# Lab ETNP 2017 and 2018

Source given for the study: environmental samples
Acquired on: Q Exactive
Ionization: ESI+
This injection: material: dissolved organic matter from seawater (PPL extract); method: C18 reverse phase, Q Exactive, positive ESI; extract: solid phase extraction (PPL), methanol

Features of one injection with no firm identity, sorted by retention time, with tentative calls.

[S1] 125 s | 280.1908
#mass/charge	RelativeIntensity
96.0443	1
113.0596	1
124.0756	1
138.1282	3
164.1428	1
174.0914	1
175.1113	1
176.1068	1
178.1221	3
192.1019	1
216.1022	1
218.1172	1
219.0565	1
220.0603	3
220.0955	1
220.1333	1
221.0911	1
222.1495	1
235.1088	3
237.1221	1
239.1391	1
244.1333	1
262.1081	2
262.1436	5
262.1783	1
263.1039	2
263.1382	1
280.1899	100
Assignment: Tentative composition C16H26NO3+.

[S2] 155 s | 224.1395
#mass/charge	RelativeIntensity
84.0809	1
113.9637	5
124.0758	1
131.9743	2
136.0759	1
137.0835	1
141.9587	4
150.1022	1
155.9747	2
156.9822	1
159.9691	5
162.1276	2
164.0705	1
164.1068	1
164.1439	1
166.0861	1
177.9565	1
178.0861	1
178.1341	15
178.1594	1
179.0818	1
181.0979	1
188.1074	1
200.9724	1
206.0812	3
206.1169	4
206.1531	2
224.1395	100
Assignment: Tentative composition C11H18N3O2+. This spectrum alone may not be enough to confirm it.

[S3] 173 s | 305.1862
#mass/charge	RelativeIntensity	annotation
95.0494	1
109.0648	1
110.0605	1
123.0806	1	C8H11O+
124.0754	1	C7H10NO+
138.0914	3	C8H12NO+
146.0967	1	C10H12N+
159.1166	1
189.1024	20	C11H13N2O+
204.1258	10	C12H16N2O+•
205.1349	2
243.1129	1	C14H15N2O2+ loss of C3H10O
243.1504	1
244.1350	1
255.1133	1
259.1062	1
259.1449	3	C15H19N2O2+ loss of C2H6O
260.1298	1
261.1255	1
261.1609	2	C15H21N2O2+ loss of C2H4O
269.1288	1
273.1245	1
277.1569	1
287.1030	3
287.1395	7
288.1231	1
288.1587	1
305.1876	100	C17H25N2O3+ (precursor)
Assignment: Tentative composition C17H25N2O3+. This ion alone may not settle the call.

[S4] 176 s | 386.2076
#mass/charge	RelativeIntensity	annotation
83.0858	2	C6H11+
156.0816	2	C11H10N+
168.0822	2
191.1062	2	C12H15O2+
199.0872	6	C12H11N2O+
214.0862	5	C13H12NO2+
216.1040	3
222.1290	2
238.1590	5	C17H20N+
259.1086	13	C14H15N2O3+
268.1333	1	C17H18NO2+
281.1652	18	C18H21N2O+
287.1286	2	C17H19O4+ loss of C4H9N3
296.1637	2
298.1812	5	C19H24NO2+ loss of C2H4N2O2
305.1042	2
305.1389	2
315.1249	2
323.1781	3
333.0982	3
333.1354	4
336.1938	3
341.1863	33	C20H25N2O3+ loss of CH3NO
351.1097	5
351.1469	2
368.1686	2
369.1224	3
386.2094	100	C21H28N3O4+ (precursor)
Assignment: C21H28N3O4+; most likely C21H27N3O4 as [M+H]+. No structure assigned.

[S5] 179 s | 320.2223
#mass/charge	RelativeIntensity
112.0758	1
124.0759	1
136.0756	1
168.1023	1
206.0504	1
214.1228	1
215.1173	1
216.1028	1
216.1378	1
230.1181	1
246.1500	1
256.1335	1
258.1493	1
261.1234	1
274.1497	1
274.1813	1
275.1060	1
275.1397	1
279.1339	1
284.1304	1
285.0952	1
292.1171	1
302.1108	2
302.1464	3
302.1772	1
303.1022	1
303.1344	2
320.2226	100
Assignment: Tentative composition C19H30NO3+.

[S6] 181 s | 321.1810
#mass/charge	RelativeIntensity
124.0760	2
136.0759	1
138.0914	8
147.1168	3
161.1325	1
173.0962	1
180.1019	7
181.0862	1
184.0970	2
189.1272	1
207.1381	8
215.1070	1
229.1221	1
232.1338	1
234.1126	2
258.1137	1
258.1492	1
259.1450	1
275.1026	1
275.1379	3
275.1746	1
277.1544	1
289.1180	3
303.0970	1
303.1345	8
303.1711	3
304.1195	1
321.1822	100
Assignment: Precursor loses H2O to 303.1711, CH2O2 to 275.1746. Small ions: 161.1325 C12H17+, 147.1168 C11H15+, 138.0914 C8H12NO+, 136.0759 C8H10NO+, 124.0760 C7H10NO+. No formula scored well. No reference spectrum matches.

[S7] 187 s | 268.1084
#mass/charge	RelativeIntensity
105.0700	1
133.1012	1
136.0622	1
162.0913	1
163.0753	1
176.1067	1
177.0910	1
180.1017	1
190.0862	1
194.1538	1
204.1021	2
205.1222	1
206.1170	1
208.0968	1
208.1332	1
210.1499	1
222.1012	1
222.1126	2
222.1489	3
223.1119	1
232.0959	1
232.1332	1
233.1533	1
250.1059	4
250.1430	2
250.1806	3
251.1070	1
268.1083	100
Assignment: Small ions: 136.0622 C5H6N5+, 133.1012 C10H13+, 105.0700 C8H9+. Often a marker: 136.0622 (protonated adenine); isomers are possible. No formula scored well. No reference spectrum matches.

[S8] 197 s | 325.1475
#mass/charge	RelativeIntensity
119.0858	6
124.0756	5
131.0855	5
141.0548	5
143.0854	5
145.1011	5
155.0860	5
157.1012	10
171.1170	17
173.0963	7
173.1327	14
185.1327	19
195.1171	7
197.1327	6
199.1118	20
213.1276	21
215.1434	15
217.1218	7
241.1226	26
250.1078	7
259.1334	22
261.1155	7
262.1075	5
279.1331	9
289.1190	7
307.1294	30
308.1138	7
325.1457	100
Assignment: Tentative composition C16H22NO6+. The selected precursor is its M+1 isotope peak.

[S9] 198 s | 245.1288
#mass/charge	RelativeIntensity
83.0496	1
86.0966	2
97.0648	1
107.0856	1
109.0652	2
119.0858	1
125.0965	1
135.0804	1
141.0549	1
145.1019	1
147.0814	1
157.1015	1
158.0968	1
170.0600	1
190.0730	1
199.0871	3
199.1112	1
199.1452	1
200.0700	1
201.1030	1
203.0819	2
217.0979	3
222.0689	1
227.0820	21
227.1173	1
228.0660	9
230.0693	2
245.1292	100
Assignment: Tentative composition C14H17N2O2+.

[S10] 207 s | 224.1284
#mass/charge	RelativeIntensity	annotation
93.0701	1	C7H9+
105.0702	1	C8H9+
113.9638	3
119.0855	2	C9H11+
121.0654	1	C8H9O+
121.1015	1	C9H13+
122.0970	1	C8H12N+
131.9744	2
141.9588	2
145.1017	1	C11H13+ loss of CH5NO3
146.0598	1	C9H8NO+ loss of C3H10O2
146.0970	1	C10H12N+ loss of C2H6O3
150.1034	2	C10H14O+•
155.9747	1
159.9692	3
160.1122	1	C11H14N+ loss of CH2O2 + H2O
161.1201	2	C11H15N+•
164.0707	6	C9H10NO2+ loss of C3H8O
164.1071	1	C10H14NO+ loss of C2H4O2
168.0655	1	C8H10NO3+ loss of C4H8
178.0867	2	C10H12NO2+ loss of C2H6O
178.1226	5	C11H16NO+ loss of CH2O2
189.1150	1
197.0564	1
206.0796	3
206.1174	7	C12H16NO2+ loss of H2O
211.0716	13
224.1278	100	C12H18NO3+ (precursor)
Assignment: The ion is C12H18NO3+.

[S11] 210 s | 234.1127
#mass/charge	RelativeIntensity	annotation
105.0700	50	C8H9+
134.0600	2
145.0648	2	C10H9O+ loss of C3H7NO2
164.0455	2
188.1069	7	C12H14NO+ loss of CH2O2
190.1228	37	C12H16NO+ loss of CO2
192.0771	8
206.1164	4
216.0775	2
216.1021	11	C13H14NO2+ loss of H2O
234.1119	100	C13H16NO3+ (precursor)
Assignment: The ion is C13H16NO3+. This scan alone may not settle the call.

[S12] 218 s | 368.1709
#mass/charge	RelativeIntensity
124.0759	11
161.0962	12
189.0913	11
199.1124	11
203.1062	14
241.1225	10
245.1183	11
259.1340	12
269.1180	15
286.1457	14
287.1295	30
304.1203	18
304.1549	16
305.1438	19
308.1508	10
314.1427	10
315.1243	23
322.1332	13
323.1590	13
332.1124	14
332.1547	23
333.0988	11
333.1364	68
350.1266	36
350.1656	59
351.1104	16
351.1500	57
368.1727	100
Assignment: Tentative composition C18H26NO7+. This ion alone may not settle the call.

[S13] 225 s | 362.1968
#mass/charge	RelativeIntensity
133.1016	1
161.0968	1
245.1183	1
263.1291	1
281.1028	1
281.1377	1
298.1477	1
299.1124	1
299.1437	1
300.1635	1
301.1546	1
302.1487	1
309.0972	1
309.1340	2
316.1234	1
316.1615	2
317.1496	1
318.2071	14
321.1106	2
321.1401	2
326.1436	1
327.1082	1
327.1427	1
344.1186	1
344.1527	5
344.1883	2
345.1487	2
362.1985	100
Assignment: C20H28NO5+; most likely C20H27NO5 as [M+H]+. No structure assigned.

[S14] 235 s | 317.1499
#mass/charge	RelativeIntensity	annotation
93.0696	2	C7H9+
107.0854	2	C8H11+
143.0855	2	C11H11+
153.0548	2	C8H9O3+
157.1010	2	C12H13+
161.0962	2	C11H13O+
171.1164	2	C13H15+
183.1166	2	C14H15+
197.0955	2	C14H13O+
197.1327	2	C15H17+
211.1114	2	C15H15O+
213.1391	2	C14H17N2+
225.1023	4	C14H13N2O+ loss of C3H8O3
225.1278	2	C16H17O+ loss of CH4N2O3
227.0815	2	C13H11N2O2+ loss of C4H10O2
229.1232	2	C15H17O2+ loss of C2H4N2O2
242.1041	2
253.1231	3
257.1290	31	C15H17N2O2+ loss of C2H4O2
258.1362	3
271.1066	3
271.1349	4
273.1593	3	C16H21N2O2+ loss of CO2
285.1237	14	C16H17N2O3+ loss of CH4O
289.1530	2
299.1020	5
299.1333	5
317.1494	100	C17H21N2O4+ (precursor)
Assignment: Tentative composition C17H21N2O4+.

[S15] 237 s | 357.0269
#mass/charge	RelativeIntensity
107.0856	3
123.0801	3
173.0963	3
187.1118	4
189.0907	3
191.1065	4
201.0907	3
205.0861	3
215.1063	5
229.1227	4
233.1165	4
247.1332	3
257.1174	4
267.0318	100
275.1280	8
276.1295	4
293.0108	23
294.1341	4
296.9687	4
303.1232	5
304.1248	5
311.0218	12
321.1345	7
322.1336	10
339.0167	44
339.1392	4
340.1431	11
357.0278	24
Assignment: Precursor loses H2O to 339.0167, CH2O2 to 311.0218, CH2O2 + H2O to 293.0108. Tentative formulas, best first: C14H13O9S+, score 0.15. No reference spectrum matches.
